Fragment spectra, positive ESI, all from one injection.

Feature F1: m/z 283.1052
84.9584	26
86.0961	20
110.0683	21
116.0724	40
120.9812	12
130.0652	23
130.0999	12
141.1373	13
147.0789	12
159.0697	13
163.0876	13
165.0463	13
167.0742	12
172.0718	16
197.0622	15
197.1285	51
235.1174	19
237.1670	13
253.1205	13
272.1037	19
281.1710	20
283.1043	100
Ion formula C14H16N2NaO3+; adduct and structure open. This ion alone may not settle the call. Much of the strong signal is not assigned to this ion. RT 1.6 min.

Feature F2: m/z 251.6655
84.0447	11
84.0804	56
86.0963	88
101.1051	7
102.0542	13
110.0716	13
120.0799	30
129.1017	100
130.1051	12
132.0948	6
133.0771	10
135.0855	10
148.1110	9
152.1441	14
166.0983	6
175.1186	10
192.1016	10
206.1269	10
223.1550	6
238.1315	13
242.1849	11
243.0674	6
No confident formula. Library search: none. RT 1.8 min.

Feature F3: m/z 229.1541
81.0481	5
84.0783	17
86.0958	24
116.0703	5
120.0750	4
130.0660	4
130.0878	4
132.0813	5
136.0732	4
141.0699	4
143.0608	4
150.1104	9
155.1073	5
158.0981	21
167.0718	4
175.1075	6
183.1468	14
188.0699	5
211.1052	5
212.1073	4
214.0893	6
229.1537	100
Ion formula C11H21N2O3+; adduct and structure open. This scan alone may not settle the call. RT 1.8 min.

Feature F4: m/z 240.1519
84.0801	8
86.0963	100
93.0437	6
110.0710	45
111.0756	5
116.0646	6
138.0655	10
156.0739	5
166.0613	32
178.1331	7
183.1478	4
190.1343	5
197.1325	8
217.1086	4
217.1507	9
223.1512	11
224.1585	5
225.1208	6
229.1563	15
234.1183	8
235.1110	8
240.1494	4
Low-mass fragments fit 86.0963 C5H12N+, 84.0801 C5H10N+. No confident formula. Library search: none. RT 2.0 min.

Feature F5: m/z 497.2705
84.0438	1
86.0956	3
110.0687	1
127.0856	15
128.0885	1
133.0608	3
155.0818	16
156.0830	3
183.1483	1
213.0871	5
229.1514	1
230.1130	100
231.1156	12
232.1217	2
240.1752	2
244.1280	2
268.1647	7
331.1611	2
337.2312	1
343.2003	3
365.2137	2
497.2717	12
Tentatively CCC(C)C(NC(=O)C1CCCN1C(=O)CN)C(=O)N1CCCC1C(=O)NC(CC(N)=O)C(=O)O or a related isomer (C22H36N6O7, [M+H]+). Likely class: Polypeptides. Confidence 0.52. RT 1.8 min.
Candidates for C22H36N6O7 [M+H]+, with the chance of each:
- CCC(C)C(NC(=O)C1CCCN1C(=O)CN)C(=O)N1CCCC1C(=O)NC(CC(N)=O)C(=O)O 30%
- CC(C)CC(NC(=O)C1CCCN1C(=O)CN)C(=O)N1CCCC1C(=O)NC(CC(N)=O)C(=O)O (in silico) 10%
- other 60%
Fragment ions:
- m/z 127.0856 C6H11N2O+
- m/z 155.0818 C7H11N2O2+
- m/z 230.1130 C9H16N3O4+
- m/z 268.1647 C13H22N3O3+
- m/z 497.2717 precursor

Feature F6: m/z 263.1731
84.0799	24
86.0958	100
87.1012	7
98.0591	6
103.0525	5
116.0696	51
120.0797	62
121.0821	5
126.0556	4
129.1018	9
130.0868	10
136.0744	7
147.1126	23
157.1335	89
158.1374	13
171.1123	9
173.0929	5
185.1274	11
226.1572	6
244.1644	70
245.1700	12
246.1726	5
Mass differences fit C6H6 to 185.1274. Low-mass fragments fit 116.0696 C5H10NO2+, 86.0958 C5H12N+, 84.0799 C5H10N+. No confident formula. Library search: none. RT 1.8 min.

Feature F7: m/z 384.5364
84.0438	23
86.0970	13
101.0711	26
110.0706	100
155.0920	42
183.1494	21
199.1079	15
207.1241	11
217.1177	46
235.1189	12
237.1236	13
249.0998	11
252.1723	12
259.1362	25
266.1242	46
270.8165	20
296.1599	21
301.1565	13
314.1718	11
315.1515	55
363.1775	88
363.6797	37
Low-mass fragments fit 101.0711 C4H9N2O+, 86.0970 C5H12N+. No confident formula. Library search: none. RT 1.9 min.

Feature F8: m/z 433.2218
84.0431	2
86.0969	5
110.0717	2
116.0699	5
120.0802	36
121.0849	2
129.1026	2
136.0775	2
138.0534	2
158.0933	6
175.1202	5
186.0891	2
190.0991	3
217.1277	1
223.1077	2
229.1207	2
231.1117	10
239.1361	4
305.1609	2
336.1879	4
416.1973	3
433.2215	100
Ion formula probably C20H29N6O5+. This scan alone may not settle the call. Confidence 0.71. RT 1.7 min.
Candidates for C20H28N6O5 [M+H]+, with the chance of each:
- PyroGlu-Phe-Arg, NC(N)=NCCCC(NC(=O)C(Cc1ccccc1)NC(=O)C1CCC(=O)N1)C(=O)O 24%
- other 76%
Fragment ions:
- m/z 84.0431 C4H6NO+
- m/z 86.0969 C5H12N+
- m/z 110.0717 C5H8N3+
- m/z 116.0699 C5H10NO2+
- m/z 120.0802 C8H10N+
- m/z 129.1026 C6H13N2O+
- m/z 217.1277 C8H17N4O3+
- m/z 223.1077 C11H15N2O3+
- m/z 231.1117 C13H15N2O2+
- m/z 305.1609 C15H21N4O3+
- m/z 336.1879 C17H26N3O4+
- m/z 433.2215 precursor

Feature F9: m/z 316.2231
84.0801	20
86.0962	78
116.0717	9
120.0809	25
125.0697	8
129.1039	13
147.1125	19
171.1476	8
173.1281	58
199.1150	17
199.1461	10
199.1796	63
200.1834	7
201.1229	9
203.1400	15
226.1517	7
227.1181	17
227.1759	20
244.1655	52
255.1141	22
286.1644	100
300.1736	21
Ion C15H30N3O4+, likely [M+H]+ of C15H29N3O4; structure open. Confidence 0.97. RT 1.7 min.
Fragment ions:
- m/z 84.0801 C5H10N+
- m/z 86.0962 C5H12N+
- m/z 116.0717 C5H10NO2+
- m/z 120.0809 C8H10N+
- m/z 125.0697 C6H9N2O+
- m/z 147.1125 C6H15N2O2+
- m/z 171.1476 C9H19N2O+
- m/z 173.1281 C8H17N2O2+
- m/z 199.1796 C11H23N2O+
- m/z 201.1229 C9H17N2O3+
- m/z 203.1400 C9H19N2O3+
- m/z 227.1759 C12H23N2O2+
- m/z 244.1655 C11H22N3O3+

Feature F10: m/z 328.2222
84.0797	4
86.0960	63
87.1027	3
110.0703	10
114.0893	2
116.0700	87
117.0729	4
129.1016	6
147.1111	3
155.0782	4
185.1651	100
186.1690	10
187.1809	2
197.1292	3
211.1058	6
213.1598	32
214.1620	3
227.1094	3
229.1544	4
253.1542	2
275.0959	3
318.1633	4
Tentatively Leu-Val-Pro, CC(C)CC(N)C(=O)NC(C(=O)N1CCCC1C(=O)O)C(C)C or a related isomer (C16H29N3O4, [M+H]+). Likely class: Carboxylic acids and derivatives. Confidence 0.52. RT 1.7 min.
Candidates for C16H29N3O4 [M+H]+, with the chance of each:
- Ile-Val-Pro, CCC(C)C(N)C(=O)NC(C(=O)N1CCCC1C(=O)O)C(C)C 10%
- Val-Ile-Pro, CCC(C)C(NC(=O)C(N)C(C)C)C(=O)N1CCCC1C(=O)O 8%
- Leu-Val-Pro, CC(C)CC(N)C(=O)NC(C(=O)N1CCCC1C(=O)O)C(C)C 6%
- Val-Leu-Pro, CC(C)CC(NC(=O)C(N)C(C)C)C(=O)N1CCCC1C(=O)O 4%
- other 72%
Fragment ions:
- m/z 86.0960 C5H12N+
- m/z 110.0703 C5H8N3+
- m/z 116.0700 C5H10NO2+
- m/z 129.1016 C6H13N2O+
- m/z 185.1651 C10H21N2O+
- m/z 211.1058 C10H15N2O3+
- m/z 213.1598 C11H21N2O2+

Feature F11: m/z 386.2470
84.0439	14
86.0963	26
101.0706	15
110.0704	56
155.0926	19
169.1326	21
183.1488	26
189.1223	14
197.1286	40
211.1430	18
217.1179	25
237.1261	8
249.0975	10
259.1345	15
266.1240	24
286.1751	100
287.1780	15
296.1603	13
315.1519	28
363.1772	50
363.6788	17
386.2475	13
Low-mass fragments fit 101.0706 C4H9N2O+, 86.0963 C5H12N+. No confident formula. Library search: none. RT 2.0 min.

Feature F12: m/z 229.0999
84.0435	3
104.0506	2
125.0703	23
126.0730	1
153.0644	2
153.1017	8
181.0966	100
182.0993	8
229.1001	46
Tentatively cyclo(methionylpropyl), CSCCC1NC(=O)C2CCCN2C1=O or a related isomer (C10H16N2O2S, [M+H]+). Confidence 0.60. RT 1.9 min.
Candidates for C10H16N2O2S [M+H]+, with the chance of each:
- cyclo(methionylpropyl), CSCCC1NC(=O)C2CCCN2C1=O 60%
- other 40%
Fragment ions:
- m/z 125.0703 C6H9N2O+
- m/z 153.1017 C8H13N2O+
- m/z 181.0966 C9H13N2O2+
- m/z 229.1001 precursor

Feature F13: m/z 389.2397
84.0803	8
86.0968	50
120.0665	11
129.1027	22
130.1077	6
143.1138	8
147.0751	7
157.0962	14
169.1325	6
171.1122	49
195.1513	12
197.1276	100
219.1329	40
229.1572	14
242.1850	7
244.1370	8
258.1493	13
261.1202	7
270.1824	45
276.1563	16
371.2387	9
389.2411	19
Ion formula probably C17H33N4O6+. Confidence 0.57. RT 1.5 min.
Candidates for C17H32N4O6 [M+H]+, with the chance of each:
- CC(C)CC(N)C(=O)NCC(=O)NC(C(=O)NC(C(=O)O)C(C)O)C(C)C (in silico) 6%
- CC(N)C(=O)NC(C(=O)NC(C(=O)NC(C(=O)O)C(C)O)C(C)C)C(C)C 4%
- CCC(C)C(N)C(=O)NCC(=O)NC(C(=O)NC(C(=O)O)C(C)O)C(C)C (in silico) 3%
- other 87%
Fragment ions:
- m/z 84.0803 C5H10N+
- m/z 86.0968 C5H12N+
- m/z 120.0665 C4H10NO3+
- m/z 129.1027 C6H13N2O+
- m/z 147.0751 C5H11N2O3+
- m/z 157.0962 C7H13N2O2+
- m/z 169.1325 C9H17N2O+
- m/z 171.1122 C8H15N2O2+
- m/z 197.1276 C10H17N2O2+
- m/z 219.1329 C9H19N2O4+
- m/z 242.1850 C12H24N3O2+
- m/z 258.1493 C16H20NO2+
- m/z 270.1824 C13H24N3O3+
- m/z 389.2411 precursor

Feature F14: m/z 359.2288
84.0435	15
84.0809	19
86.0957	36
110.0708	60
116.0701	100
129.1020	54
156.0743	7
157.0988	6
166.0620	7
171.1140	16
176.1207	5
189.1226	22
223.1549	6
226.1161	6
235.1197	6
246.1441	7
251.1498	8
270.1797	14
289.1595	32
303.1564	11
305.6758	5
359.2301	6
Ion formula probably C16H31N4O5+. This spectrum alone may not be enough to confirm it. Confidence 0.51. RT 1.5 min.
Fragment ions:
- m/z 84.0435 C4H6NO+
- m/z 84.0809 C5H10N+
- m/z 86.0957 C5H12N+
- m/z 110.0708 C5H8N3+
- m/z 116.0701 C5H10NO2+
- m/z 129.1020 C6H13N2O+
- m/z 171.1140 C8H15N2O2+
- m/z 189.1226 C8H17N2O3+
- m/z 226.1161 C10H16N3O3+
- m/z 246.1441 C10H20N3O4+
- m/z 270.1797 C13H24N3O3+
- m/z 359.2301 precursor

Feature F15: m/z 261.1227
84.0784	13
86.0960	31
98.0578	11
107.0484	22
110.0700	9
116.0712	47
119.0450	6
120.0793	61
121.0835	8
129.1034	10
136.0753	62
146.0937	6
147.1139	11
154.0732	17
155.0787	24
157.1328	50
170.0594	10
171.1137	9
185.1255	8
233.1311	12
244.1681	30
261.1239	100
Likely cyclo(tyrosyl-prolyl), O=C1NC(Cc2ccc(O)cc2)C(=O)N2CCCC12 or a close isomer (C14H16N2O3, [M+H]+). Likely class: Carboxylic acids and derivatives. Confidence 0.84. RT 1.8 min.
Candidates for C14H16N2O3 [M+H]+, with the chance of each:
- cyclo(tyrosyl-prolyl), O=C1NC(Cc2ccc(O)cc2)C(=O)N2CCCC12 84%
- O=C1NC2CCCN(C2=O)C1Cc1ccc(O)cc1 7%
- other 9%
Fragment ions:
- m/z 86.0960 C5H12N+
- m/z 107.0484 C7H7O+
- m/z 116.0712 C5H10NO2+
- m/z 119.0450 C3H7N2O3+
- m/z 120.0793 C8H10N+
- m/z 129.1034 C6H13N2O+
- m/z 136.0753 C8H10NO+
- m/z 170.0594 C11H8NO+
- m/z 261.1239 precursor

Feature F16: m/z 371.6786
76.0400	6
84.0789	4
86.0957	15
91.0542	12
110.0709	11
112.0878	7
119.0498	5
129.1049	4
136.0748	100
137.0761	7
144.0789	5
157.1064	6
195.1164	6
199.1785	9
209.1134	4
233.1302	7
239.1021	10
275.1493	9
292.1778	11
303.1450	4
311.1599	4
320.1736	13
Low-mass fragments fit 91.0542 C7H7+, 86.0957 C5H12N+, 76.0400 C2H6NO2+. No confident formula. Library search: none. RT 1.7 min.

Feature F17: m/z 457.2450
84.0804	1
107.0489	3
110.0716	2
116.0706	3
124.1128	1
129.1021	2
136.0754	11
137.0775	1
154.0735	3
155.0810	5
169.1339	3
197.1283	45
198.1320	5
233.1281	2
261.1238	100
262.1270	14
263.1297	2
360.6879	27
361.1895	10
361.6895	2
Tentatively Mabetailiamide, CC(C)C1NC(=O)C2CCCN2C(=O)C(Cc2ccc(O)cc2)NC(=O)C2CCCN2C1=O or a related isomer (C24H32N4O5, [M+H]+). Likely class: Carboxylic acids and derivatives. Confidence 0.58. RT 1.6 min.
Candidates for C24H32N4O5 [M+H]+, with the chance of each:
- Mabetailiamide, CC(C)C1NC(=O)C2CCCN2C(=O)C(Cc2ccc(O)cc2)NC(=O)C2CCCN2C1=O 58%
- other 42%
Fragment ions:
- m/z 136.0754 C8H10NO+
- m/z 155.0810 C7H11N2O2+
- m/z 197.1283 C10H17N2O2+
- m/z 261.1238 C14H17N2O3+

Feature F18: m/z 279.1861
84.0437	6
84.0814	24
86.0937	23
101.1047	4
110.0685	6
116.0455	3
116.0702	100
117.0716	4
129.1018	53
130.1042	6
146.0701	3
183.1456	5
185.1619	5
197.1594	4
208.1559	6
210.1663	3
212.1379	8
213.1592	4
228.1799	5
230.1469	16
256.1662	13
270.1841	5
Low-mass fragments fit 116.0702 C5H10NO2+, 84.0814 C5H10N+. No confident formula. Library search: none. RT 1.9 min.

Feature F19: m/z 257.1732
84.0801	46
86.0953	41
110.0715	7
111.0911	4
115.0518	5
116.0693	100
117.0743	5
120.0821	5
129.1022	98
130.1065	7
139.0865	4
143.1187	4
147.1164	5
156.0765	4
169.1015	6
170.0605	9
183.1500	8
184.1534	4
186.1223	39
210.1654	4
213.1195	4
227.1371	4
Low-mass fragments fit 86.0953 C5H12N+, 84.0801 C5H10N+. No confident formula. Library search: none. RT 1.8 min.

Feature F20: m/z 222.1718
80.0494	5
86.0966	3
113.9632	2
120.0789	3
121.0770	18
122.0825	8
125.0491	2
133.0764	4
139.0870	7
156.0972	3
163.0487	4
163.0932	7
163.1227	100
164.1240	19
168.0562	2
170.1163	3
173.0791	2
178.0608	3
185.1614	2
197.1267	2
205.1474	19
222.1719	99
Ion C11H20N5+, likely [M+H]+ of C11H19N5; structure open. This scan alone may not settle the call. Confidence 0.89. RT 1.6 min.
Fragment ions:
- m/z 80.0494 C5H6N+
- m/z 121.0770 C7H9N2+
- m/z 133.0764 C8H9N2+
- m/z 163.1227 C10H15N2+
- m/z 222.1719 precursor

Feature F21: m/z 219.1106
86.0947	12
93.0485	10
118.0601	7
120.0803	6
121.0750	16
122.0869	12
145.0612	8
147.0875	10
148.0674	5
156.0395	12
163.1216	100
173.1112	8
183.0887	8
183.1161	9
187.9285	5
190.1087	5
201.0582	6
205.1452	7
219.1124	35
Ion C12H15N2O2+, likely [M+H]+ of C12H14N2O2; structure open. This scan alone may not settle the call. Confidence 0.70. RT 1.6 min.
Fragment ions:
- m/z 120.0803 C8H10N+
- m/z 121.0750 C7H9N2+
- m/z 163.1216 C10H15N2+
- m/z 219.1124 precursor

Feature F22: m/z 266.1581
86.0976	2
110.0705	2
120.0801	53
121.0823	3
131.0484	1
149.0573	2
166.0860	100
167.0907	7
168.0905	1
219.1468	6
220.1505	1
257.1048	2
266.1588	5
Ion formula probably C14H21N2O3+. The selected precursor is its M+1 isotope peak. Confidence 0.74. RT 1.7 min.

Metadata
Source given for the study: Escherichia coli
Instrument: maXis 4G
Sample: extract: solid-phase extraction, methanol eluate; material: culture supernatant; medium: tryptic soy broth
Data set: AMG Bloom Attack
MassIVE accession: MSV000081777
